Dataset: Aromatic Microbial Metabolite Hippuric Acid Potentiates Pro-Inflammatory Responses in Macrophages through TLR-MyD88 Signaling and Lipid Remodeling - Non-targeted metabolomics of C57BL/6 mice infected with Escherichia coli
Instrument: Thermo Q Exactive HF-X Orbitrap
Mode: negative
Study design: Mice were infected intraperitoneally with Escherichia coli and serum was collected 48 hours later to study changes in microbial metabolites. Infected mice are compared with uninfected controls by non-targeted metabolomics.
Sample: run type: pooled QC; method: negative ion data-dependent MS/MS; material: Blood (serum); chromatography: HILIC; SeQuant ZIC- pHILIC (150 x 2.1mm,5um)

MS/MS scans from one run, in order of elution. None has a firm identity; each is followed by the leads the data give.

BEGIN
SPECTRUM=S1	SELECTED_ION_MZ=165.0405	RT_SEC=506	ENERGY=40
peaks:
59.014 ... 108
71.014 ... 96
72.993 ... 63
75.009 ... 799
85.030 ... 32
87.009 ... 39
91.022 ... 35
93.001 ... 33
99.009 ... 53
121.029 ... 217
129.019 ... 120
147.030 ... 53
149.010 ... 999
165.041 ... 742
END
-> The ion is C5H9O6-. Class: Organooxygen compounds. This scan alone may not settle the call.
Peak assignments: 165.041 C5H9O6- precursor; 149.010 C4H5O6- loss of CH4; 147.030 C5H7O5- loss of H2O; 129.019 C5H5O4- loss of 2 H2O; 99.009 C4H3O3- loss of CH6O3; 75.009 C2H3O3- loss of C3H6O3; 72.993 C2HO3- loss of C3H8O3; 71.014 C3H3O2- loss of C2H6O4; 59.014 C2H3O2-

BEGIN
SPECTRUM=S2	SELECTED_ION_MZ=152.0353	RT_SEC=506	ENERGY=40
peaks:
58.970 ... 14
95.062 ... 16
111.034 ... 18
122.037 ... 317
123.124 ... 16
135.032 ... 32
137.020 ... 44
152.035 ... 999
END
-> Ion C7H6NO3-, likely [M-H]- of C7H7NO3; structure open.

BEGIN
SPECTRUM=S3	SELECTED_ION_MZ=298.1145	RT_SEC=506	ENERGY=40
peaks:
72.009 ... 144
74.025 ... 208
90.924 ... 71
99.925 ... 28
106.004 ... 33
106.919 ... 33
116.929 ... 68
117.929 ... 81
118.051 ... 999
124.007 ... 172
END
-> Ion C10H20NO9-, likely [M+HCOO]- of C9H19NO7; structure open.
Candidates for C9H19NO7 [M+HCOO]-, with the chance of each: CC(O)C(N)C(=O)OCC(O)C(O)C(O)CO (in silico) (16%); not listed (84%)
Peak assignments: 118.051 C4H8NO3-; 74.025 C2H4NO2-; 72.009 C2H2NO2-

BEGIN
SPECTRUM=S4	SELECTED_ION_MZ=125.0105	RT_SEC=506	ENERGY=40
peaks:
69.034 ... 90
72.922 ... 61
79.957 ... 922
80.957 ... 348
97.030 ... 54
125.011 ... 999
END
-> Reads as inorganic or metal-containing ion. The spectrum may be mixed.

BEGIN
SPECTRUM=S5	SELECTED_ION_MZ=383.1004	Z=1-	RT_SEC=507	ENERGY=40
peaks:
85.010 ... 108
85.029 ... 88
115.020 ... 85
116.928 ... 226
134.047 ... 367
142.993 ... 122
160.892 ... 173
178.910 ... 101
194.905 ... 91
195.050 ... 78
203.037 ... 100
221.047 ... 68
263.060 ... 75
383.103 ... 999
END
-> Neutral losses: C6H10O5 to 221.047, C6H12O6 to 203.037.

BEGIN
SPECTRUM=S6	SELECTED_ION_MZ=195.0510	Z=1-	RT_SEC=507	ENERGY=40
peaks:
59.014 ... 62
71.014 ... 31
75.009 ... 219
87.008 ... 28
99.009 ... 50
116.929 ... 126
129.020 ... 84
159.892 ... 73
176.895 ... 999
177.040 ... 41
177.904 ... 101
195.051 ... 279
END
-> Ion formula probably C6H11O7-. The spectrum may be mixed.

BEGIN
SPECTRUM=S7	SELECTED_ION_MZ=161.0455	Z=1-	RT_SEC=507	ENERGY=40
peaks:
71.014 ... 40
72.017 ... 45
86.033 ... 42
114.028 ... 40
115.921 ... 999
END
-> Ion formula probably C6H9O5-. Some main peaks are unassigned, so the spectrum may be mixed.

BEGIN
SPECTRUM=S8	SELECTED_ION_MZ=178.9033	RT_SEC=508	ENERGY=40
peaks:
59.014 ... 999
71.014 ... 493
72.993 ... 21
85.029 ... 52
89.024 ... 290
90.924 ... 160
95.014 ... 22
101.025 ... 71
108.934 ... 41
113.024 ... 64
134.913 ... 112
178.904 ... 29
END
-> Reads as inorganic or metal-containing ion. This scan alone may not settle the call. The spectrum may be mixed.
